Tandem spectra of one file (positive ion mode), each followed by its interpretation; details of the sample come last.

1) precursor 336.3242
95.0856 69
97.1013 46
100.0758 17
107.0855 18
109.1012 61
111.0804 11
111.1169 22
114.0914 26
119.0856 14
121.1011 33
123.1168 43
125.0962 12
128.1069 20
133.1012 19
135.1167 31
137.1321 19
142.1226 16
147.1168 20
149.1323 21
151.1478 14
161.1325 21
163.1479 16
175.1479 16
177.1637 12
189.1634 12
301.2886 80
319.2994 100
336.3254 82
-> A weak lead: FA 22:2 amide, C22H41NO, [M+H]+. It comes off at 1255 s.
Fragment ions: 336.3254 = C22H42NO+ precursor; 319.2994 = C22H39O+; 301.2886 = C22H37+; 177.1637 = C13H21+; 175.1479 = C13H19+; 163.1479 = C12H19+; 161.1325 = C12H17+; 151.1478 = C11H19+; 149.1323 = C11H17+; 147.1168 = C11H15+; 142.1226 = C8H16NO+; 137.1321 = C10H17+; 135.1167 = C10H15+; 133.1012 = C10H13+; 128.1069 = C7H14NO+; 125.0962 = C8H13O+; 123.1168 = C9H15+; 121.1011 = C9H13+; 119.0856 = C9H11+; 114.0914 = C6H12NO+; 111.1169 = C8H15+; 111.0804 = C7H11O+; 109.1012 = C8H13+; 107.0855 = C8H11+; 100.0758 = C5H10NO+; 97.1013 = C7H13+; 95.0856 = C7H11+

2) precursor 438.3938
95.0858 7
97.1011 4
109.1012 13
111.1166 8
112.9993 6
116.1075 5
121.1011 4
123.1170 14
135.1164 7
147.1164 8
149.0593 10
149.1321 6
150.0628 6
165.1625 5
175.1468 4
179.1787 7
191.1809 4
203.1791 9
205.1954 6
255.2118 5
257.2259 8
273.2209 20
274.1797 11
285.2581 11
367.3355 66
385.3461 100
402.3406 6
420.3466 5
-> Likely formula C27H48O3 ([M+NH4]+, ion C27H52NO3+). Class: Steroids and steroid derivatives. It comes off at 1257 s.
Ranked candidates for C27H48O3 [M+NH4]+: Cholestane-3,5,6-triol, CC(C)CCCC(C)C1CCC2C3CC(O)C4(O)CC(O)CCC4(C)C3CCC12C (7%); 5beta-Cholestane-3beta,7alpha,25-triol, CC(CCCC(C)(C)O)C1CCC2C3C(O)CC4CC(O)CCC4(C)C3CCC12C (4%); 5beta-cholestane-3alpha,7alpha,12alpha-triol, CC(C)CCCC(C)C1CCC2C3C(O)CC4CC(O)CCC4(C)C3CC(O)C12C (4%); something else (85%)
Fragment ions: 385.3461 = C27H45O+; 367.3355 = C27H43+; 205.1954 = C15H25+; 203.1791 = C15H23+; 179.1787 = C13H23+; 175.1468 = C13H19+; 165.1625 = C12H21+; 149.1321 = C11H17+; 149.0593 = C9H9O2+; 147.1164 = C11H15+; 135.1164 = C10H15+; 123.1170 = C9H15+; 121.1011 = C9H13+; 111.1166 = C8H15+; 109.1012 = C8H13+; 97.1011 = C7H13+; 95.0858 = C7H11+

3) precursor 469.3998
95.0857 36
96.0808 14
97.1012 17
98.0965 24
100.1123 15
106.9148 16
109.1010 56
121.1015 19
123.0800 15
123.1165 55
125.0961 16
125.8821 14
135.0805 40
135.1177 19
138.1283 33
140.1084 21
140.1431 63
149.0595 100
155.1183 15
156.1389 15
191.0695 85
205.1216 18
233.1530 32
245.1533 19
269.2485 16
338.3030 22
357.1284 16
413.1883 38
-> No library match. Formula: undetermined. By mass alone: 156.1389 C9H18NO+, 155.1183 C8H15N2O+, 140.1431 C9H18N+, 138.1283 C9H16N+, 135.1177 C10H15+, 123.1165 C9H15+, 121.1015 C9H13+, 109.1010 C8H13+, 100.1123 C6H14N+, 98.0965 C6H12N+, 97.1012 C7H13+, 96.0808 C6H10N+, 95.0857 C7H11+. It comes off at 1259 s.

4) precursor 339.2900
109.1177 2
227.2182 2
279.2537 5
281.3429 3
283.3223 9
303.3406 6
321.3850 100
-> The ion is C21H39O3+. A better scan would help confirm this. Some main peaks are unassigned, so the spectrum may be mixed. It comes off at 1263 s.

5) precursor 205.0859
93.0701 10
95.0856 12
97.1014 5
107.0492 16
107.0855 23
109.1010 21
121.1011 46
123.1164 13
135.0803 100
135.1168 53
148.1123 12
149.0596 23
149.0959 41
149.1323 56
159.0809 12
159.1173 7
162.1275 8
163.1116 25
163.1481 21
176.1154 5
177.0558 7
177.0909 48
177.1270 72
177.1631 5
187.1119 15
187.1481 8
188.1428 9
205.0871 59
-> Best ion formula, uncertain: C12H13O3+. It comes off at 1263 s.
Ranked candidates for C12H14O4 [M+H-H2O]+: 4-(4-ethoxyphenyl)-4-oxobutanoic acid, CCOc1ccc(C(=O)CCC(=O)O)cc1 (17%); something else (83%)
Fragment ions: 205.0871 = C12H13O3+ precursor; 177.0909 = C11H13O2+; 177.0558 = C10H9O3+; 159.0809 = C11H11O+; 149.0959 = C10H13O+; 149.0596 = C9H9O2+; 135.0803 = C9H11O+; 121.1011 = C9H13+; 107.0855 = C8H11+; 107.0492 = C7H7O+; 93.0701 = C7H9+

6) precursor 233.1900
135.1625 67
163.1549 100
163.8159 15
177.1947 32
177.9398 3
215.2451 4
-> Best ion formula, uncertain: C16H25O+. A better scan would help confirm this. Some main peaks are unassigned, so the spectrum may be mixed. It comes off at 1267 s.

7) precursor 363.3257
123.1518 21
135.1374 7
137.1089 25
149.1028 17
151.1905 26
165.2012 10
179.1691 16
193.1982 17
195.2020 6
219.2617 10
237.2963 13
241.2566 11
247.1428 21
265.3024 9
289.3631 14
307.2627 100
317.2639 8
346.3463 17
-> Best ion formula, uncertain: C24H43O2+. Some main peaks are unassigned, so the spectrum may be mixed. It comes off at 1273 s.

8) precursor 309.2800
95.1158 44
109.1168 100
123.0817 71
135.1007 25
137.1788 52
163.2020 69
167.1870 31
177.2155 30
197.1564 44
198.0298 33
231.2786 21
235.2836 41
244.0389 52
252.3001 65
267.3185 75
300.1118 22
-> The ion is C20H37O2+. A better scan would help confirm this. Some main peaks are unassigned, so the spectrum may be mixed. It comes off at 1274 s.

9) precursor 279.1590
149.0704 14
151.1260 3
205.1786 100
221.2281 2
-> The ion is C16H23O4+. A better scan would help confirm this. Some main peaks are unassigned, so the spectrum may be mixed. It comes off at 1282 s.

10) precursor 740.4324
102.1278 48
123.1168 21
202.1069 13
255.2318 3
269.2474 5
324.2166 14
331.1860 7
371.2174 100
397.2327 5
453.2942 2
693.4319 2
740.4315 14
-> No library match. Ranked ion formulas (unconfirmed): C40H63NNaO10+ (100% of fragment height). By mass alone: 123.1168 C9H15+, 102.1278 C6H16N+. It comes off at 1285 s.

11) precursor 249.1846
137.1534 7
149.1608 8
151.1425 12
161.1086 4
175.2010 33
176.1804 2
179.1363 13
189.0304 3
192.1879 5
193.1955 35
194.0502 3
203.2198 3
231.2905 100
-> The ion is C16H25O2+. A better scan would help confirm this. Some main peaks are unassigned, so the spectrum may be mixed. It comes off at 1292 s.

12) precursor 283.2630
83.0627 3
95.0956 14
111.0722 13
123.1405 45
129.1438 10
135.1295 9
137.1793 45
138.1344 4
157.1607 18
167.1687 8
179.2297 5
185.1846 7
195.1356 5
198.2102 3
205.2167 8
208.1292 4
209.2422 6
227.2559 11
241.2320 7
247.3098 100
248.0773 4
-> Best ion formula, uncertain: C18H35O2+. It comes off at 1292 s.

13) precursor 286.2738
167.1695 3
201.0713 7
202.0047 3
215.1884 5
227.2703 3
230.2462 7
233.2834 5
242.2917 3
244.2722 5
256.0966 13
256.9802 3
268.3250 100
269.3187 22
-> Best ion formula, uncertain: C17H36NO2+. It comes off at 1295 s.

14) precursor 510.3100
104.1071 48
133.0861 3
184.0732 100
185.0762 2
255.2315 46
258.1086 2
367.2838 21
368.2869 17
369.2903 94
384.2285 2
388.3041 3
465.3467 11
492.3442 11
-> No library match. Formula: undetermined. Losses from the precursor: C2H8NO4P to 369.2903. By mass alone: 104.1071 C5H14NO+. Commonly read as 104.1071 (choline), though other structures fit. It comes off at 1296 s.

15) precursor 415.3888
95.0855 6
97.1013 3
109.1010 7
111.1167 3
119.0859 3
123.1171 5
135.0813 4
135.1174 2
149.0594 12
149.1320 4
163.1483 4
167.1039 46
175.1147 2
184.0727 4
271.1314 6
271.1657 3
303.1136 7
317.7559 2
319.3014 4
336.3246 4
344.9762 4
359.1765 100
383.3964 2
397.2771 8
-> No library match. Formula: undetermined. By mass alone: 109.1010 C8H13+, 95.0855 C7H11+. It comes off at 1298 s.

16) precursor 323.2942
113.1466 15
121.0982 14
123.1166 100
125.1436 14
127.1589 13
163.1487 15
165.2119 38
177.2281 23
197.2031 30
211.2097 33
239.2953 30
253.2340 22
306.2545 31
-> Best ion formula, uncertain: C21H39O2+. It comes off at 1302 s.

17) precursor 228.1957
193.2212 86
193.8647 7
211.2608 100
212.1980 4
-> The ion is C13H26NO2+. Some main peaks are unassigned, so the spectrum may be mixed. It comes off at 1303 s.

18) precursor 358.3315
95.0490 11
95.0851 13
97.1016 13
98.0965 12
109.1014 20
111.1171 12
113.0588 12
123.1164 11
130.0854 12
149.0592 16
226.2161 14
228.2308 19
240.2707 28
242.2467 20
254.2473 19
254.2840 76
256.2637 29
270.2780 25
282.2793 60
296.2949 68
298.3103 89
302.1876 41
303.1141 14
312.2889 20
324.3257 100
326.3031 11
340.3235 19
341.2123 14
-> Best ion formula, uncertain: C21H44NO3+. It comes off at 1304 s.
Fragment ions: 326.3031 = C20H40NO2+; 312.2889 = C19H38NO2+; 298.3103 = C19H40NO+; 296.2949 = C19H38NO+; 282.2793 = C18H36NO+; 270.2780 = C17H36NO+; 256.2637 = C16H34NO+; 254.2840 = C17H36N+; 254.2473 = C16H32NO+; 242.2467 = C15H32NO+; 228.2308 = C14H30NO+; 226.2161 = C14H28NO+; 130.0854 = C6H12NO2+; 123.1164 = C9H15+; 113.0588 = C6H9O2+; 111.1171 = C8H15+; 109.1014 = C8H13+; 98.0965 = C6H12N+; 97.1016 = C7H13+; 95.0851 = C7H11+; 95.0490 = C6H7O+

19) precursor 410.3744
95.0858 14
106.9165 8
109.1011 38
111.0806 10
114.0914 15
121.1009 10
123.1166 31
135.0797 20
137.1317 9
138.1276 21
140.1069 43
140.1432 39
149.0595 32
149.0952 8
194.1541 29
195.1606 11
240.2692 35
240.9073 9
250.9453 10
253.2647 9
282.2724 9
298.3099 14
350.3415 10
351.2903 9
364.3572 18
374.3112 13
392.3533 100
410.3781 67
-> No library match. Formula: undetermined. By mass alone: 140.1432 C9H18N+, 138.1276 C9H16N+, 137.1317 C10H17+, 123.1166 C9H15+, 121.1009 C9H13+, 109.1011 C8H13+, 95.0858 C7H11+. It comes off at 1308 s.

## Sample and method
Species: Homo sapiens
MS platform: LTQ Orbitrap Velos
Material: primary human airway epithelial cells
Treatment: icMERS-CoV infection
Time: 24 h
Method: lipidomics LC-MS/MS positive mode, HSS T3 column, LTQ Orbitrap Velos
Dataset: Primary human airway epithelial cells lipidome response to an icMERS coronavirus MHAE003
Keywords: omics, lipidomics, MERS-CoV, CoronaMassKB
